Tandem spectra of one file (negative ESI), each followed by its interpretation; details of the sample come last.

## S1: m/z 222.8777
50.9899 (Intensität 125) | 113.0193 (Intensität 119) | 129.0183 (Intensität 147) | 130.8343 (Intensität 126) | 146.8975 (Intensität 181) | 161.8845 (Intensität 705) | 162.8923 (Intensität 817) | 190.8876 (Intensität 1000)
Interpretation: Reads as inorganic or metal-containing ion. Estimated probability 0.80. RT 915 s. Energy setting: 21.5.

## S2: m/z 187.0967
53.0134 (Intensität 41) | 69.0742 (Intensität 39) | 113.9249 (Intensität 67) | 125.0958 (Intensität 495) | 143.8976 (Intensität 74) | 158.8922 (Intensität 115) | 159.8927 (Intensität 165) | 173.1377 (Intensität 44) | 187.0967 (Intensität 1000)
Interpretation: Reads as inorganic or metal-containing ion. A better scan would help confirm this. Estimated probability 0.78. RT 916 s. Energy setting: 21.5.

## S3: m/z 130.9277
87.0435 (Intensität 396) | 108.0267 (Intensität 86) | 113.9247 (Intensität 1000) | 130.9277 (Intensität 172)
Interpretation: Reads as inorganic or metal-containing ion. A better scan would help confirm this. Estimated probability 0.78. RT 918 s. Energy setting: 21.5.

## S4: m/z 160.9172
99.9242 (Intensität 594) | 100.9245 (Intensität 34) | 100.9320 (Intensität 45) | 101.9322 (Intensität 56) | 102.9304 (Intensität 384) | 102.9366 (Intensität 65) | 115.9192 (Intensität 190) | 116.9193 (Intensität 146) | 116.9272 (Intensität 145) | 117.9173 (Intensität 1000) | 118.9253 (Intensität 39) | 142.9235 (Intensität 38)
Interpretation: Reads as inorganic or metal-containing ion. Estimated probability 0.80. The spectrum may be mixed. RT 916 s. Energy setting: 21.5.

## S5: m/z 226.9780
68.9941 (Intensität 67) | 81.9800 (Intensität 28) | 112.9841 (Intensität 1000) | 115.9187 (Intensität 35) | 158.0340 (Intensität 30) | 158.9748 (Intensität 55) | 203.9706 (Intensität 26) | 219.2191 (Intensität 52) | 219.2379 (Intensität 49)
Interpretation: Reads as inorganic or metal-containing ion. A better scan would help confirm this. Estimated probability 0.78. RT 917 s. Energy setting: 21.5.

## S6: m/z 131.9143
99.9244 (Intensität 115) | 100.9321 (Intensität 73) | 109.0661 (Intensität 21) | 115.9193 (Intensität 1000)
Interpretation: Reads as inorganic or metal-containing ion. A better scan would help confirm this. Estimated probability 0.78. RT 915 s. Energy setting: 21.5.

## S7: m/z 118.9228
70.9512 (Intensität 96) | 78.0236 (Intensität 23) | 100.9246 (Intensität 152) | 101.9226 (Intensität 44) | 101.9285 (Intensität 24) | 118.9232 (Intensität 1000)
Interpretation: Reads as inorganic or metal-containing ion. A better scan would help confirm this. Estimated probability 0.78. The spectrum may be mixed. RT 916 s. Energy setting: 21.5.

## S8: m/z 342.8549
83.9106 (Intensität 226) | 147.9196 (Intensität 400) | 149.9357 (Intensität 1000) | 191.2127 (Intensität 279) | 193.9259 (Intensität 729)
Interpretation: Reads as inorganic or metal-containing ion. Estimated probability 0.65. RT 916 s. Energy setting: 21.5.

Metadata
Source: Solanum lycopersicum
Acquired on: Thermo Q Exactive Plus Orbitrap
Study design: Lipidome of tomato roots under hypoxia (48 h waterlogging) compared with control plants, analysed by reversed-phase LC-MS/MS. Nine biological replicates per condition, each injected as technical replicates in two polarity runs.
This injection: method: C30 reversed phase, negative mode; treatment: hypoxia (48 h waterlogging); strain: Moneymaker; extract: isopropanol/chloroform/methanol lipid extraction; material: roots
Project: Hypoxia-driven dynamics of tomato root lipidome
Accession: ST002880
